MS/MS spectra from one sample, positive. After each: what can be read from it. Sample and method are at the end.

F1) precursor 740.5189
81.0705:356[C6H9+] 89.0602:207 95.0860:255[C7H11+] 102.0680:272 117.0927:336 124.0810:259 133.0862:189 146.0937:164[C8H13NNa+] 184.0735:731 306.2788:999[C18H37NNaO+] 307.2824:215 337.2736:224[C19H38NaO3+] 599.5043:469[C37H68NaO4+] 600.5063:260
What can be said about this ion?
Ion formula probably C39H76NNaO8P+. Estimated probability 0.58. Elutes at 377 s.

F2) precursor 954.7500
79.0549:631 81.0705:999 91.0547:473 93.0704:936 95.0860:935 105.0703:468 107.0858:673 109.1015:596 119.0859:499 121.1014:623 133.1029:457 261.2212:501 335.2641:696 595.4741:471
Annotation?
Low-mass fragments fit 121.1014 C9H13+, 119.0859 C9H11+, 109.1015 C8H13+, 107.0858 C8H11+, 105.0703 C8H9+, 95.0860 C7H11+, 93.0704 C7H9+, 91.0547 C7H7+, 81.0705 C6H9+, 79.0549 C6H7+. Elutes at 378 s.

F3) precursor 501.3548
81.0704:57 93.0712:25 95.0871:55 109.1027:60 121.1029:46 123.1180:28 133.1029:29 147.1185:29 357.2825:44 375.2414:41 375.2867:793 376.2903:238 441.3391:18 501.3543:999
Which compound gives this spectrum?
Ion formula probably C29H50NaO5+. This ion alone may not settle the call. Elutes at 372 s.

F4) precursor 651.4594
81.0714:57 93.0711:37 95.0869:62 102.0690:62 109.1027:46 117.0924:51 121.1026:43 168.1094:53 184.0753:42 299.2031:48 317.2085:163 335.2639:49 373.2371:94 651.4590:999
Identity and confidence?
Ion formula probably C39H64NaO6+. This scan alone may not settle the call. Elutes at 366 s.

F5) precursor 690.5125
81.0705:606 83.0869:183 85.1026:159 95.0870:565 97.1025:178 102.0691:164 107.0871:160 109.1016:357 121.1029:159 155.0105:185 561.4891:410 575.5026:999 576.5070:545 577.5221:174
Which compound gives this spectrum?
Low-mass fragments fit 109.1016 C8H13+, 81.0705 C6H9+. Elutes at 354 s.

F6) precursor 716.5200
81.0704:357[C6H9+] 83.0861:132[C6H11+] 89.0611:106 95.0860:456[C7H11+] 102.0691:130 109.1014:209[C8H13+] 117.0927:133 123.1173:129[C9H15+] 184.0735:172[C5H15NO4P+] 575.5026:999 576.5050:507 589.5175:162 600.5076:161 601.5126:173
Identity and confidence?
Ion formula C39H75NO8P+; adduct and structure open. Likely class: Glycerophospholipids. This scan alone may not settle the call. Estimated probability 0.95. Elutes at 375 s.

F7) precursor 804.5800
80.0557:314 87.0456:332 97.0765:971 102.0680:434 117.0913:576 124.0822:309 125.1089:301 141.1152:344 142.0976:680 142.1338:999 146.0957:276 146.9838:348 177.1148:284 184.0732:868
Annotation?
Low-mass fragments fit 142.1338 C7H16N3+, 142.0976 C6H12N3O+, 117.0913 C6H13O2+, 97.0765 C5H9N2+. Elutes at 359 s.

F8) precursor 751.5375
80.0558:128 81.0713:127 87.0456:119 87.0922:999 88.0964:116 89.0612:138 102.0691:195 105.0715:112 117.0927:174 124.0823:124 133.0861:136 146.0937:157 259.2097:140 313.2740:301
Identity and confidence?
Low-mass fragments fit 87.0922 C4H11N2+. Elutes at 355 s.

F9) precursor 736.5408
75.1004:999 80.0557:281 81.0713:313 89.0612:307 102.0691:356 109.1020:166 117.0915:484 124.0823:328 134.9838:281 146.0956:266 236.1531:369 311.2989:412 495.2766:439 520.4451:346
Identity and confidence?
Low-mass fragments fit 117.0915 C6H13O2+, 109.1020 C8H13+. Elutes at 358 s.

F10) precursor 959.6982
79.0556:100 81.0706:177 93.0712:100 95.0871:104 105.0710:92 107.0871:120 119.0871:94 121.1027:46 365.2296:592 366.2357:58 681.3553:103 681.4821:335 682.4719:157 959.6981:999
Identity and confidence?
Low-mass fragments fit 105.0710 C8H9+, 81.0706 C6H9+. Elutes at 378 s.

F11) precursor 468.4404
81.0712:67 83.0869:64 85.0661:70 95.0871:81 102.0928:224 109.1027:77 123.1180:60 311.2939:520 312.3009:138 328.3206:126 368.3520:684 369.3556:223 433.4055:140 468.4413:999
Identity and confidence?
Mass differences fit H2O + NH3 to 433.4055. Low-mass fragments fit 123.1180 C9H15+. Elutes at 380 s.

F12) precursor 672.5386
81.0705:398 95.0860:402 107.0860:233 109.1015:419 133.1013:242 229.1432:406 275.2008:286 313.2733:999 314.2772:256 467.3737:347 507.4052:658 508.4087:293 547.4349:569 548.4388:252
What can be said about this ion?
Likely formula C38H70O8 ([M+NH4]+, ion C38H74NO8+). Elutes at 368 s.

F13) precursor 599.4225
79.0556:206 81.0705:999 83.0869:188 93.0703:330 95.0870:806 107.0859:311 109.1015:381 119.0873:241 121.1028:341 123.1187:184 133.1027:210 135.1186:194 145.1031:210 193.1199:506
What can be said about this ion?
Low-mass fragments fit 109.1015 C8H13+, 107.0859 C8H11+, 93.0703 C7H9+, 81.0705 C6H9+. Elutes at 379 s.

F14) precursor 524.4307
81.0705:161[C6H9+] 83.0869:121 85.1017:298[C6H13+] 95.0860:195[C7H11+] 97.1016:134[C7H13+] 101.0601:256[C5H9O2+] 127.0755:869[C7H11O2+] 129.0547:999[C6H9O3+] 149.1346:145 163.1480:129[C12H19+] 177.1636:113[C13H21+] 289.2888:136 307.2991:121 479.3728:212
Best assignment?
Ion formula probably C31H58NO5+. Estimated probability 0.59. Elutes at 371 s.

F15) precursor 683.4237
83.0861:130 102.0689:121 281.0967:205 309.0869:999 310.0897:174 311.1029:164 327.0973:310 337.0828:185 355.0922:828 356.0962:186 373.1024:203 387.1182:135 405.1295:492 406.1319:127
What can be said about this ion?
Low-mass fragments fit 83.0861 C6H11+. Candidate ion formulas, none certain: C32H64N2O11P+ (78% of fragment height). Elutes at 369 s.

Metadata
Organism: Zea mays
Instrument: Q-Exactive
Sample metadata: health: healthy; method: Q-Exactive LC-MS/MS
Project: 3D-Maize I
